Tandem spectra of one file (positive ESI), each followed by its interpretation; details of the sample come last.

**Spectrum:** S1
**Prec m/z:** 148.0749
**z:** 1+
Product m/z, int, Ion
105.0679, 1.00, C8H9+ loss of HNCO
106.0730, 0.12, 
130.0661, 0.33, C9H8N+ loss of H2O
148.0719, 0.48, 
//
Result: Best ion formula, uncertain: C9H10NO+. Estimated probability 0.64. RT = 15.4 min.
Ranked candidates for C9H9NO [M+H]+: 2-phenylethyl isocyanate, O=C=NCCc1ccccc1: 30% | 7-isocyanato-5-methylcyclohepta-1,2,4-triene, CC1=CC=C=CC(N=C=O)C1: 6% | none of these: 64%

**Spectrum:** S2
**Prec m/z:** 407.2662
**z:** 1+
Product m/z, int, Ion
70.0625, 0.34, 
86.0580, 0.09, 
86.0962, 1.00, C5H12N+
129.1043, 0.31, 
130.0889, 0.04, 
147.1164, 0.05, C11H15+
155.0818, 0.25, C7H11N2O2+
374.2446, 0.07, 
//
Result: Best ion formula, uncertain: C21H35N4O4+. A better scan would help confirm this. Estimated probability 0.72. RT = 15.5 min.
Ranked candidates for C21H34N4O4 [M+H]+: phenylalanylleucyllysine, CC(C)CC(NC(=O)C(N)Cc1ccccc1)C(=O)NC(CCCCN)C(=O)O: 17% | FIK, CCC(C)C(NC(=O)C(N)Cc1ccccc1)C(=O)NC(CCCCN)C(=O)O: 8% | leucylphenylalanyllysine, CC(C)CC(N)C(=O)NC(Cc1ccccc1)C(=O)NC(CCCCN)C(=O)O: 6% | isoleucylphenylalanyllysine, CCC(C)C(N)C(=O)NC(Cc1ccccc1)C(=O)NC(CCCCN)C(=O)O: 5% | none of these: 64%

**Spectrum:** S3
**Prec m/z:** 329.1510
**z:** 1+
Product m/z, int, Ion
107.0440, 0.08, C2H7N2O3+
119.0477, 0.35, C8H7O+
123.0430, 0.37, C7H7O2+
136.0764, 0.82, C8H10NO+
147.0434, 0.52, C9H7O2+
165.0539, 1.00, C9H9O3+
182.0798, 0.15, C9H12NO3+
//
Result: Ion C18H21N2O4+, likely [M+H]+ of C18H20N2O4; structure open. Class: Carboxylic acids and derivatives. Estimated probability 0.89. RT = 16.2 min

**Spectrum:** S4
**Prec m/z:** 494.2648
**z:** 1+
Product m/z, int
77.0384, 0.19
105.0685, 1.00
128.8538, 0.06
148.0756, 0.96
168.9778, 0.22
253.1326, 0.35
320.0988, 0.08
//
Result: Tentative formulas, best first: C26H41NO6P+ (score 0.09, explains 94%). RT = 15.4 min

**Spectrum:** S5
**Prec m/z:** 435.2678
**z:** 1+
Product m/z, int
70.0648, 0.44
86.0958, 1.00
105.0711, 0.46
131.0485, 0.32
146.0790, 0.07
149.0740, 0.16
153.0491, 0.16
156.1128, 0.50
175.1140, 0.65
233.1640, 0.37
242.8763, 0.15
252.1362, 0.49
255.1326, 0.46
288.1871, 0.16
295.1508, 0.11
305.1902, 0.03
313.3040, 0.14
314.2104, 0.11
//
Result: Small ions: 146.0790 C6H12NO3+, 86.0958 C5H12N+, 70.0648 C4H8N+. Often a marker: 86.0958 (leucine or isoleucine immonium), 70.0648 (proline immonium); isomers are possible. RT = 15.7 min

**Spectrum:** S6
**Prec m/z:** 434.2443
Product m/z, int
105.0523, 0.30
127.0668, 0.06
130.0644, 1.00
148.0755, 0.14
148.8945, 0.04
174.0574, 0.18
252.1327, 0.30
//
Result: Tentative formulas, best first: C24H37NO4P+ (score 0.08, explains 94%). Small ions: 105.0523 C4H9O3+. RT = 15.6 min

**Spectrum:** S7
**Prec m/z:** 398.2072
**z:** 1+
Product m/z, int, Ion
56.0470, 0.34, 
68.0448, 0.12, 
100.0193, 0.21, 
105.0689, 0.62, C8H9+
122.0911, 0.23, C3H12N3O2+
130.0630, 0.37, C9H8N+
149.1083, 0.53, 
198.0869, 0.12, C8H12N3O3+
215.1120, 0.75, 
216.1023, 0.30, C13H14NO2+
217.0183, 0.10, 
233.1261, 1.00, C13H17N2O2+
320.1731, 0.18, C20H22N3O+ loss of C2H6O3
//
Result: Best ion formula, uncertain: C22H28N3O4+. A better scan would help confirm this. Estimated probability 0.70. RT = 15.9 min

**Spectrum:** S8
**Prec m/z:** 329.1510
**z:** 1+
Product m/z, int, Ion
91.0483, 0.09, C2H7N2O2+
123.0386, 0.05, C2H7N2O4+
136.0745, 1.00, C8H10NO+
137.0900, 0.15, C4H13N2O3+
147.0415, 0.30, C9H7O2+
153.0849, 0.05, C4H13N2O4+
165.0528, 0.56, C9H9O3+
182.0821, 0.27, 
//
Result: Ion C18H21N2O4+, likely [M+H]+ of C18H20N2O4; structure open. Class: Carboxylic acids and derivatives. Estimated probability 0.86. RT = 15.9 min

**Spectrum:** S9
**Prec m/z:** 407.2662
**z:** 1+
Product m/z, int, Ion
56.0473, 0.39, C3H6N+
84.0790, 0.47, C5H10N+
86.0956, 0.39, C5H12N+
129.1027, 0.43, C6H13N2O+
147.1100, 1.00, C6H15N2O2+
226.1431, 0.17, C12H20NO3+
233.1687, 0.20, 
//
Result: Ion C21H35N4O4+, likely [M+H]+ of C21H34N4O4; structure open. Estimated probability 0.74. RT = 15.7 min.
Ranked candidates for C21H34N4O4 [M+H]+: phenylalanylleucyllysine, CC(C)CC(NC(=O)C(N)Cc1ccccc1)C(=O)NC(CCCCN)C(=O)O: 26% | FIK, CCC(C)C(NC(=O)C(N)Cc1ccccc1)C(=O)NC(CCCCN)C(=O)O: 12% | leucylphenylalanyllysine, CC(C)CC(N)C(=O)NC(Cc1ccccc1)C(=O)NC(CCCCN)C(=O)O: 10% | isoleucylphenylalanyllysine, CCC(C)C(N)C(=O)NC(Cc1ccccc1)C(=O)NC(CCCCN)C(=O)O: 9% | Ile-Lys-Phe, CCC(C)C(N)C(=O)NC(CCCCN)C(=O)NC(Cc1ccccc1)C(=O)O: 4% | none of these: 39%

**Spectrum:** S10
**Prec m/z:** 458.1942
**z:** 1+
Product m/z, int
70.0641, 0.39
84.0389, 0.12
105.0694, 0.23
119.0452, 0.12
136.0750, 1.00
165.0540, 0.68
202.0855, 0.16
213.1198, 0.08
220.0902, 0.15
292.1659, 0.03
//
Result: Tentative formulas, best first: C23H28N3O7+ (score 0.19, explains 93%). Small ions: 70.0641 C4H8N+. Often a marker: 70.0641 (proline immonium); isomers are possible. RT = 15.2 min

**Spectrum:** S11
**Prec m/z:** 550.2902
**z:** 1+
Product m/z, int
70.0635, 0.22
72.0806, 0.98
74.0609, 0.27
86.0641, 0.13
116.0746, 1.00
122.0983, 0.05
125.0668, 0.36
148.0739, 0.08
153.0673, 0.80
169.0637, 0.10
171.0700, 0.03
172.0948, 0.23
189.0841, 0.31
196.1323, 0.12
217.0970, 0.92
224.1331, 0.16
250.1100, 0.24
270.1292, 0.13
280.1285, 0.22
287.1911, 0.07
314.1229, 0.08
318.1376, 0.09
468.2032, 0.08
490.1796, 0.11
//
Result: Small ions: 74.0609 C3H8NO+, 72.0806 C4H10N+, 70.0635 C4H8N+. Often a marker: 70.0635 (proline immonium); isomers are possible. RT = 16.0 min

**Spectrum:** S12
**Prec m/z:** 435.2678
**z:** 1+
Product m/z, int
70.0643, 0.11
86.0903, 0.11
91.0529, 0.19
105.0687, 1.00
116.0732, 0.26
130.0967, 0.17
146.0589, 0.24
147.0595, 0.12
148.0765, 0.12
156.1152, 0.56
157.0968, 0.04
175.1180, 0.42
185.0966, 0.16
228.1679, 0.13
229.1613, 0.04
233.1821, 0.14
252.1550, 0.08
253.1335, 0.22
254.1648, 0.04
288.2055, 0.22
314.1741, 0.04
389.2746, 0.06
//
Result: Tentative formulas, best first: C24H39N2O3S+ (score 0.14, explains 90%). Small ions: 70.0643 C4H8N+. RT = 15.7 min

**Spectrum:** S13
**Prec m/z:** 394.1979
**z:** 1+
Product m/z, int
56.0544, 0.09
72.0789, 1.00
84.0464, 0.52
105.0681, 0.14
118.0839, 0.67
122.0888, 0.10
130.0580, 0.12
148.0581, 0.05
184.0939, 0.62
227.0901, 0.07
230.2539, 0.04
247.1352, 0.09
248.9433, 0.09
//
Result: Small ions: 118.0839 C5H12NO2+, 72.0789 C4H10N+. RT = 15.6 min

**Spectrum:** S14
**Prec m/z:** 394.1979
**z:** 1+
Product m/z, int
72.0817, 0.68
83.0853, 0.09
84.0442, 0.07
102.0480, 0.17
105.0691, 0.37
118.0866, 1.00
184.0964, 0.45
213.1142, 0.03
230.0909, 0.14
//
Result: Small ions: 118.0866 C5H12NO2+, 83.0853 C6H11+, 72.0817 C4H10N+. RT = 15.9 min

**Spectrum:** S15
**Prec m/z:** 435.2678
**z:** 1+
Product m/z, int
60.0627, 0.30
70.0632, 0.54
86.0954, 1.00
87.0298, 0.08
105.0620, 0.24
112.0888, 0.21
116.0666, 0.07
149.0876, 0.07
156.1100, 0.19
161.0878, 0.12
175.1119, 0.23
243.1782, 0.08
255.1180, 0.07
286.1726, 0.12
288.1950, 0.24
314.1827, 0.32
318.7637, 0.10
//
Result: Small ions: 86.0954 C5H12N+, 70.0632 C4H8N+. Often a marker: 86.0954 (leucine or isoleucine immonium), 70.0632 (proline immonium); isomers are possible. RT = 16.0 min

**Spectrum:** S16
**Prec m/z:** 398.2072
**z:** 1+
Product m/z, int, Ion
68.0479, 0.09, C4H6N+
105.0698, 1.00, C8H9+
143.0831, 0.04, 
187.1245, 0.16, 
188.0833, 0.05, 
198.0813, 0.06, 
215.0797, 0.16, C12H11N2O2+
215.1162, 0.30, C13H15N2O+
216.0948, 0.24, C8H14N3O4+
233.1301, 0.59, C18H17+
//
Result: Best ion formula, uncertain: C22H28N3O4+. Estimated probability 0.71. RT = 15.9 min

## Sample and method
Organism or sample type: Streptomyces sp.
Acquired on: 6530A Q-TOF LC/MS
Study design: Extracts of environmental Streptomyces and Nocardia actinobacterial isolates from Mexico were profiled by LC-MS/MS for natural products discovery. The design is a survey of isolates without treatment groups.
This injection: latitude and longitude as deposited: 18.06 N, 89.48 W; strain: KL118A
Dataset: Mexican Actinobacterial Isolates
Accession: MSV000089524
